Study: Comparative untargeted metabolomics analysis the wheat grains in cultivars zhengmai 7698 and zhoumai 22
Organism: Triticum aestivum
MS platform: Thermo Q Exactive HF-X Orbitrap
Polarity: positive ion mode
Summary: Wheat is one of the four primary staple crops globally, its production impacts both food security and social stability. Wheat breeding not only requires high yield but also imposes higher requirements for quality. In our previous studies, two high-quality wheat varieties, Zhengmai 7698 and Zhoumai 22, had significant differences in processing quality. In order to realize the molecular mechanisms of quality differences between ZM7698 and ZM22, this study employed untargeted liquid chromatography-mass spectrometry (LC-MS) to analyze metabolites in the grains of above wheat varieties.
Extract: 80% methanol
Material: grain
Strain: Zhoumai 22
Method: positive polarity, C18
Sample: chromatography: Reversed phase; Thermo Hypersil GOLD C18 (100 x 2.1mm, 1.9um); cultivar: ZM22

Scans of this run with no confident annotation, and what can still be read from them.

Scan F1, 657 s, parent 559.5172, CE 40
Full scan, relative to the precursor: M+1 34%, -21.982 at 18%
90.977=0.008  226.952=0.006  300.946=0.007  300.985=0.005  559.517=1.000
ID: Composition C34H68N2NaO2+; not identified further. Another ion of the same compound would help confirm this.

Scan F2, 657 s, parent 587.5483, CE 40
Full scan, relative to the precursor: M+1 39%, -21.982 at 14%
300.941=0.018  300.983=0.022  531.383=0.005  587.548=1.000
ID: Composition C36H72N2NaO2+; not identified further. Another ion of the same compound would help confirm this.

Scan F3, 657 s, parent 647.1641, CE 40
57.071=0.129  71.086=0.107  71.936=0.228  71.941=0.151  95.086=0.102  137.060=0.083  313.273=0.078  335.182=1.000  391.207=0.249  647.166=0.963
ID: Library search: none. Candidate ion formulas, none certain: C30H32ClN2O12+ (80% of fragment height). By mass alone: 95.086 C7H11+, 71.086 C5H11+, 57.071 C4H9+. The spectrum may be mixed.

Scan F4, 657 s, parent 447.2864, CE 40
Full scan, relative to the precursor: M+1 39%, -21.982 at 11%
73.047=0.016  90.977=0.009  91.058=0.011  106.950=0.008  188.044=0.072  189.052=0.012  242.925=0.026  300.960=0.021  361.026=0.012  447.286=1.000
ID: Best ion formula, uncertain: C28H40NaO3+.

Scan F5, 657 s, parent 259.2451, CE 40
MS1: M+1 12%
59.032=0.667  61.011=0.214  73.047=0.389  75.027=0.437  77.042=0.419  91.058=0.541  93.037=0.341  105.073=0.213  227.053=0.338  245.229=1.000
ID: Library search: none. No confident formula.

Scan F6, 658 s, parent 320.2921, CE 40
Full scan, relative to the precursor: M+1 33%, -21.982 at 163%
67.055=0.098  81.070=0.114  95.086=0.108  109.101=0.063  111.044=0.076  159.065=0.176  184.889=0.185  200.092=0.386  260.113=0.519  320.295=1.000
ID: Composition C19H39NNaO+; not identified further. Another ion of the same compound would help confirm this.

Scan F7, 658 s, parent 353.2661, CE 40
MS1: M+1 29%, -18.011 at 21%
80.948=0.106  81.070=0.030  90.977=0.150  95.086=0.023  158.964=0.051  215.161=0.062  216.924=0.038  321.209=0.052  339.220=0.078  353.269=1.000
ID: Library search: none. No confident formula. By mass alone: 95.086 C7H11+, 81.070 C6H9+.

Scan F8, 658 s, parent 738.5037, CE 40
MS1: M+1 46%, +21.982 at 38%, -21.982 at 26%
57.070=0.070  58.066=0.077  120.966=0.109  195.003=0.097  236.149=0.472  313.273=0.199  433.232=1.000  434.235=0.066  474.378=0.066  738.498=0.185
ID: [M+Na]+ of C39H74NO8P; probably LNAPE 16:0/N-18:2, CCCCCC=CCC=CCCCCCCCC(=O)NCCOP(=O)(O)OCC(O)COC(=O)CCCCCCCCCCCCCCC or a near isomer. Estimated probability 0.72.
Candidates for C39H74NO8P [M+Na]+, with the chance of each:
- 0.72 LNAPE 16:0/N-18:2, CCCCCC=CCC=CCCCCCCCC(=O)NCCOP(=O)(O)OCC(O)COC(=O)CCCCCCCCCCCCCCC
- 0.28 something else
Fragment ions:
- 57.070 C4H9+
- 58.066 C3H8N+
- 195.003 C3H9NaO6P+
- 236.149 C10H22NO5+
- 313.273 C19H37O3+
- 433.232 C19H39NaO7P+
- 738.498 C39H74NNaO8P+ (precursor)

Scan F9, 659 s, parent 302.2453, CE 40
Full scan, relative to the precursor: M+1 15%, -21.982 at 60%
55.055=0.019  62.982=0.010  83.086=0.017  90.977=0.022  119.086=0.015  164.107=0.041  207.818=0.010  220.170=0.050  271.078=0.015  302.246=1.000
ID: Composition C18H33NNaO+; not identified further. Another ion of the same compound would help confirm this.

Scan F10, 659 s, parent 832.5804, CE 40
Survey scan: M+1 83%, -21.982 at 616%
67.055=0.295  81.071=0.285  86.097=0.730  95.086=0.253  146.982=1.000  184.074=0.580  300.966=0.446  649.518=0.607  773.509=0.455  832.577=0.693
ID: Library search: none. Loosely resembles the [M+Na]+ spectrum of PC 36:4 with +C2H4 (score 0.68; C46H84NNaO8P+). No confident formula. Precursor loses C3H9N to 773.509. By mass alone: 95.086 C7H11+, 86.097 C5H12N+, 81.071 C6H9+, 67.055 C5H7+.

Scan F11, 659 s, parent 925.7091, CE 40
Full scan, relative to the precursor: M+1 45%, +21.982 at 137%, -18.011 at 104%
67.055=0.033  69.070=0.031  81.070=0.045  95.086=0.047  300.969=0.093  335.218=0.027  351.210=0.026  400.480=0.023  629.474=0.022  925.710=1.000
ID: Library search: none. No confident formula. By mass alone: 95.086 C7H11+, 81.070 C6H9+, 69.070 C5H9+, 67.055 C5H7+.

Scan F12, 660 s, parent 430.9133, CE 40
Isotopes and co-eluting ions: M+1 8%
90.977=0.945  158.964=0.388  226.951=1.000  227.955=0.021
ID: Reads as inorganic or metal-containing ion. Estimated probability 0.80.

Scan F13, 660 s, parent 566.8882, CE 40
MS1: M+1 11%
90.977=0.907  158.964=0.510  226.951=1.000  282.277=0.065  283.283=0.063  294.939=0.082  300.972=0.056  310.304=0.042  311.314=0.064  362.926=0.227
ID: Reads as inorganic or metal-containing ion. Estimated probability 0.80.

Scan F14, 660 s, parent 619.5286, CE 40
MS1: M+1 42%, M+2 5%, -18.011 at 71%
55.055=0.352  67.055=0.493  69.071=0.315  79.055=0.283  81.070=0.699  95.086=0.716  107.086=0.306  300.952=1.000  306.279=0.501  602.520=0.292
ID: Best ion formula, uncertain: C39H71O5+. This scan alone may not settle the call. Estimated probability 0.80.
Fragment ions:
- 55.055 C4H7+
- 67.055 C5H7+
- 69.071 C5H9+
- 79.055 C6H7+
- 81.070 C6H9+
- 95.086 C7H11+
- 107.086 C8H11+

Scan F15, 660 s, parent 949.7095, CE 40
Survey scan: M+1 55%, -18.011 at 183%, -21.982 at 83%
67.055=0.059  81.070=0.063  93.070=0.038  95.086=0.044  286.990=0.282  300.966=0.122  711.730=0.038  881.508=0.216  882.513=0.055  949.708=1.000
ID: Best ion formula, uncertain: C57H98NaO9+.

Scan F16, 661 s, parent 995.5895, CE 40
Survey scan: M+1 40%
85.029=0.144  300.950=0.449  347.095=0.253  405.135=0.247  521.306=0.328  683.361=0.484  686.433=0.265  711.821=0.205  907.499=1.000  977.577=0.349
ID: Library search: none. No confident formula. By mass alone: 85.029 C4H5O2+.

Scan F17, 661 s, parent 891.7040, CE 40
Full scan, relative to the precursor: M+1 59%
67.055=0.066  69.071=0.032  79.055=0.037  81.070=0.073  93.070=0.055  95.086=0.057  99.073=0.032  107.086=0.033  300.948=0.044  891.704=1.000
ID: C55H96NaO7+; most likely C55H96O7 as [M+Na]+. No structure assigned. Class: Glycerolipids. Estimated probability 0.77.
Fragment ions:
- 67.055 C5H7+
- 69.071 C5H9+
- 79.055 C6H7+
- 81.070 C6H9+
- 93.070 C7H9+
- 95.086 C7H11+
- 107.086 C8H11+
- 891.704 C55H96NaO7+ (precursor)

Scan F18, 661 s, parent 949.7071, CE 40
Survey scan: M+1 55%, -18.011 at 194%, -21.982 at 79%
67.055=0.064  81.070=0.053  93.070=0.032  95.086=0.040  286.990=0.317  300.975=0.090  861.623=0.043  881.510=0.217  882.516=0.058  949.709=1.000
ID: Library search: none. No confident formula. By mass alone: 95.086 C7H11+, 93.070 C7H9+, 81.070 C6H9+, 67.055 C5H7+.

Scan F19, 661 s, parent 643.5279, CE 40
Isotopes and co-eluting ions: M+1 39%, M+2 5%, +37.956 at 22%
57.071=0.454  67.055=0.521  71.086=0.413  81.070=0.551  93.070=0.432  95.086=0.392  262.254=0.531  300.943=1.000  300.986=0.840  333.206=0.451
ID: Composition C39H72NaO5+; not identified further. This scan alone may not settle the call. Estimated probability 0.96.
Fragment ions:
- 57.071 C4H9+
- 67.055 C5H7+
- 71.086 C5H11+
- 81.070 C6H9+
- 93.070 C7H9+
- 95.086 C7H11+

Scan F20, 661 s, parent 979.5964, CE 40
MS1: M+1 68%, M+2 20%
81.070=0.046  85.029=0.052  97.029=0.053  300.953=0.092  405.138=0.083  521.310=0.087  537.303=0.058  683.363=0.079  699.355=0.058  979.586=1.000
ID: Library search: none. No confident formula. By mass alone: 97.029 C5H5O2+, 85.029 C4H5O2+, 81.070 C6H9+.

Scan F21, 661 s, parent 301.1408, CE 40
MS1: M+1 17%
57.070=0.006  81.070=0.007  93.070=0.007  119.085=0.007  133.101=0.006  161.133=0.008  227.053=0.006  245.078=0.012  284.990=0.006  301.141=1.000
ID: Best ion formula, uncertain: C16H22NaO4+. Estimated probability 0.86.
Fragment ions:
- 57.070 C4H9+
- 81.070 C6H9+
- 93.070 C7H9+
- 119.085 C9H11+
- 133.101 C10H13+
- 161.133 C12H17+
- 245.078 C12H14NaO4+
- 301.141 C16H22NaO4+ (precursor)

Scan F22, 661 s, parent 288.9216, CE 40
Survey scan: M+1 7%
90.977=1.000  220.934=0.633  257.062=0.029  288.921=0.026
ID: Reads as inorganic or metal-containing ion. Estimated probability 0.80.

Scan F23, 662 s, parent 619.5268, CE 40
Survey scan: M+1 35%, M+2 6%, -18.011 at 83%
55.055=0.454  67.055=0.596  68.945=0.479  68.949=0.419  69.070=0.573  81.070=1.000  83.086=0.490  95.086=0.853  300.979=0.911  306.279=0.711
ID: C39H71O5+; most likely C39H70O5 as [M+H]+. No structure assigned. This scan alone may not settle the call. Estimated probability 0.76.
Fragment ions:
- 55.055 C4H7+
- 67.055 C5H7+
- 69.070 C5H9+
- 81.070 C6H9+
- 83.086 C6H11+
- 95.086 C7H11+

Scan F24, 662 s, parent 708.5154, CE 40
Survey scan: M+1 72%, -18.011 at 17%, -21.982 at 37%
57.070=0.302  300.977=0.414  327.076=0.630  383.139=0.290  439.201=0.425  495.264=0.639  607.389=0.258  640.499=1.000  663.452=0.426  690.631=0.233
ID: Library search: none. No confident formula. By mass alone: 57.070 C4H9+.

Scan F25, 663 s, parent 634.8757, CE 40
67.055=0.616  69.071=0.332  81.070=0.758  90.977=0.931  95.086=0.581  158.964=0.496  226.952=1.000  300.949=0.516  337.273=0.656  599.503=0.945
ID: Reads as inorganic or metal-containing ion. This scan alone may not settle the call. Estimated probability 0.78. The spectrum may be mixed.

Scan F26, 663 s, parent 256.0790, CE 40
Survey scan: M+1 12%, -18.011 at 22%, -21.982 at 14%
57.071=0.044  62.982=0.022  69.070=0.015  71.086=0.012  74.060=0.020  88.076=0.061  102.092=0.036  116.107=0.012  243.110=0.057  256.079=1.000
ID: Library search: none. No confident formula. By mass alone: 116.107 C6H14NO+, 102.092 C5H12NO+, 88.076 C4H10NO+, 74.060 C3H8NO+, 71.086 C5H11+, 69.070 C5H9+, 57.071 C4H9+.

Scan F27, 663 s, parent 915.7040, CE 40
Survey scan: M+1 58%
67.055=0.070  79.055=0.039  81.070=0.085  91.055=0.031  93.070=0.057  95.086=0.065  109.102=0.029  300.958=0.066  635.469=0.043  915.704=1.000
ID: C57H96NaO7+; most likely C57H96O7 as [M+Na]+. No structure assigned. Estimated probability 0.80.
Fragment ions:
- 67.055 C5H7+
- 79.055 C6H7+
- 81.070 C6H9+
- 91.055 C7H7+
- 93.070 C7H9+
- 95.086 C7H11+
- 109.102 C8H13+
- 915.704 C57H96NaO7+ (precursor)

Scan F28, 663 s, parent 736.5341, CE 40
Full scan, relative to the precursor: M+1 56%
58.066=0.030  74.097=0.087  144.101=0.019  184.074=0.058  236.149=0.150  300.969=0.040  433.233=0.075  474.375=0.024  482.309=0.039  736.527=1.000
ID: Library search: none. No confident formula. By mass alone: 74.097 C4H12N+, 58.066 C3H8N+.

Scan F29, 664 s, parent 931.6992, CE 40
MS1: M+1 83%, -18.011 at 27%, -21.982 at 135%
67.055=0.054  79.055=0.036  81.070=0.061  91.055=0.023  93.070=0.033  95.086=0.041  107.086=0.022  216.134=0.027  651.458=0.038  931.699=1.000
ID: Best ion formula, uncertain: C57H96NaO8+.
Fragment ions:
- 67.055 C5H7+
- 79.055 C6H7+
- 81.070 C6H9+
- 91.055 C7H7+
- 93.070 C7H9+
- 95.086 C7H11+
- 107.086 C8H11+
- 931.699 C57H96NaO8+ (precursor)

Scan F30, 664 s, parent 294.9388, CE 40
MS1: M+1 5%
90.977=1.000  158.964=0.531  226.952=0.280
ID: Reads as inorganic or metal-containing ion. Estimated probability 0.80.

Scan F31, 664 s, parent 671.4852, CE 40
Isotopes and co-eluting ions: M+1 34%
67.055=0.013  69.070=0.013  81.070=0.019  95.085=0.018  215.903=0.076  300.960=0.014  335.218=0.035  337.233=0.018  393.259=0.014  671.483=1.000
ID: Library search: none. No confident formula. By mass alone: 95.085 C7H11+, 81.070 C6H9+, 69.070 C5H9+, 67.055 C5H7+.

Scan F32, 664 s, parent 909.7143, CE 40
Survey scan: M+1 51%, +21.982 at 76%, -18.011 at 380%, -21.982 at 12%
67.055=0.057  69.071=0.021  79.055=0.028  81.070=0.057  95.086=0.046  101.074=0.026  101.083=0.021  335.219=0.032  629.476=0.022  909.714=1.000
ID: Best ion formula, uncertain: C55H98NaO8+.
Fragment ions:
- 67.055 C5H7+
- 69.071 C5H9+
- 79.055 C6H7+
- 81.070 C6H9+
- 95.086 C7H11+
- 335.219 C18H32NaO4+
- 629.476 C37H66NaO6+
- 909.714 C55H98NaO8+ (precursor)

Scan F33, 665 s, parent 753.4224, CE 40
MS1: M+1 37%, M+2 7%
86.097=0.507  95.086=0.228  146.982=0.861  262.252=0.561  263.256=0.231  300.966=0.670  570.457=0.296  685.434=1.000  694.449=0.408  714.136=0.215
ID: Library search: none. No confident formula. By mass alone: 95.086 C7H11+, 86.097 C5H12N+.

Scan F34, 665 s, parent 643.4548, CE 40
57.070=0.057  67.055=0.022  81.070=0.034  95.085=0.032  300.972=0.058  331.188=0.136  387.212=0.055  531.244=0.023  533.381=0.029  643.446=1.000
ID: Best ion formula, uncertain: C37H64NaO7+. Estimated probability 0.51. The spectrum may be mixed.
Fragment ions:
- 57.070 C4H9+
- 67.055 C5H7+
- 81.070 C6H9+
- 95.085 C7H11+
- 331.188 C18H28NaO4+
- 533.381 C30H54NaO6+
